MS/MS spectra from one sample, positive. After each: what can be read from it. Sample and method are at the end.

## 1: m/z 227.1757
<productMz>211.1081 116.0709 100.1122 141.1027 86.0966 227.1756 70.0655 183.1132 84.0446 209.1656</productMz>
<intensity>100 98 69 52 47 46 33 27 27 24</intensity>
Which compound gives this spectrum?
Ion C12H23N2O2+, likely [M+H]+ of C12H22N2O2; structure open. Elutes at 46 s.
Peak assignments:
  70.0655 C4H8N+
  84.0446 C4H6NO+
  86.0966 C5H12N+
  100.1122 C6H14N+
  116.0709 C5H10NO2+
  141.1027 C7H13N2O+ (C5H10O lost)
  183.1132 C9H15N2O2+ (C3H8 lost)
  209.1656 C12H21N2O+ (H2O lost)
  227.1756 C12H23N2O2+ (precursor)

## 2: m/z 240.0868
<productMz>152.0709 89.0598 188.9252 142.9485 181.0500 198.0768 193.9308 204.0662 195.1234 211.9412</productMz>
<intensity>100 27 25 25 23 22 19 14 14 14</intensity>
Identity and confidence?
Likely CC(=O)NC(Cc1ccc(O)c(O)c1)C(=O)O or a close isomer (C11H13NO5, [M+H]+). Likely class: Carboxylic acids and derivatives. Elutes at 48 s.
Ranked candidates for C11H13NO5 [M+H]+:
  CC(=O)NC(Cc1ccc(O)c(O)c1)C(=O)O (44%)
  none of these (56%)
Peak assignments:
  89.0598 C4H9O2+
  152.0709 C8H10NO2+ (C3H4O3 lost)
  181.0500 C9H9O4+ (C2H5NO lost)
  198.0768 C9H12NO4+ (C2H2O lost)
  204.0662 C11H10NO3+ (2 H2O lost)

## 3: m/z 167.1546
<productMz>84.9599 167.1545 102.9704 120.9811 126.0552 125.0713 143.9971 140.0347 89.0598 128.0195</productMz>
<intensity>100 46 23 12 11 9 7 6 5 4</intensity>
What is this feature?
Tentative composition C10H19N2+. This ion alone may not settle the call. Much of the strong signal is not assigned to this ion. Elutes at 52 s.

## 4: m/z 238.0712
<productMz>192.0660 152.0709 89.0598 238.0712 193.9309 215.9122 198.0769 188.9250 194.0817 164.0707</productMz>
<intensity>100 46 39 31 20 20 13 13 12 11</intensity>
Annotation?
Ion C11H12NO5+, likely [M+H]+ of C11H11NO5; structure open. Elutes at 51 s.
Peak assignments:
  152.0709 C8H10NO2+ (C3H2O3 lost)
  164.0707 C9H10NO2+ (C2H2O3 lost)
  192.0660 C10H10NO3+ (CH2O2 lost)
  194.0817 C10H12NO3+ (CO2 lost)
  238.0712 C11H12NO5+ (precursor)

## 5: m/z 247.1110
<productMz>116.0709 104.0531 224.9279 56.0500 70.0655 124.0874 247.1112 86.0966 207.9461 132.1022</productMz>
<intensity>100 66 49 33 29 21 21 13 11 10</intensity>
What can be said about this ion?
Likely Methionylproline, CSCCC(N)C(=O)N1CCCC1C(=O)O or a close isomer (C10H18N2O3S, [M+H]+). Likely class: Carboxylic acids and derivatives. Elutes at 49 s.
Ranked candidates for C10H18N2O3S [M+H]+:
  Methionylproline, CSCCC(N)C(=O)N1CCCC1C(=O)O (72%)
  none of these (28%)
Peak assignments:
  56.0500 C3H6N+
  70.0655 C4H8N+
  86.0966 C5H12N+
  104.0531 C4H10NS+
  116.0709 C5H10NO2+
  132.1022 C6H14NO2+
  247.1112 C10H19N2O3S+ (precursor)

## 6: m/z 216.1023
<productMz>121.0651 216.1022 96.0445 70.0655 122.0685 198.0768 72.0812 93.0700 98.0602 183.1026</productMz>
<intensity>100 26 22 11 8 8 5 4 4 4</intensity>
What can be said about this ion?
Ion C13H14NO2+, likely [M+H]+ of C13H13NO2; structure open. Elutes at 51 s.
Ranked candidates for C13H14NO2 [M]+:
  Oc1ccc(CC[n+]2cccc(O)c2)cc1 (in silico) (19%)
  none of these (81%)
Peak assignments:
  70.0655 C4H8N+
  93.0700 C7H9+
  96.0445 C5H6NO+
  98.0602 C5H8NO+
  121.0651 C8H9O+ (C5H5NO lost)
  216.1022 C13H14NO2+ (precursor)

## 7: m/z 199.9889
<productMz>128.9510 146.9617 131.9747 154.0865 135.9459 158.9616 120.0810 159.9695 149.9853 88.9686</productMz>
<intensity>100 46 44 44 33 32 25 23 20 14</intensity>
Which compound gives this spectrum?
Likely inorganic or metal-containing ion. Elutes at 47 s.

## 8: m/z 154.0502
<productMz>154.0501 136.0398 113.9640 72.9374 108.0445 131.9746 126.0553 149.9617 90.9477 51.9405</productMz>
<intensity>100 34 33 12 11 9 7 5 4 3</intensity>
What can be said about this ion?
Ion C7H8NO3+, likely [M+H]+ of C7H7NO3; structure open. Elutes at 48 s.

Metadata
Source: Homo sapiens
MS platform: Q Exactive
Preparation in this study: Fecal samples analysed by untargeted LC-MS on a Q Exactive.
Clinical group: inflammatory bowel disease
Material: feces
Study: IBD Stool Samples Metabolomics
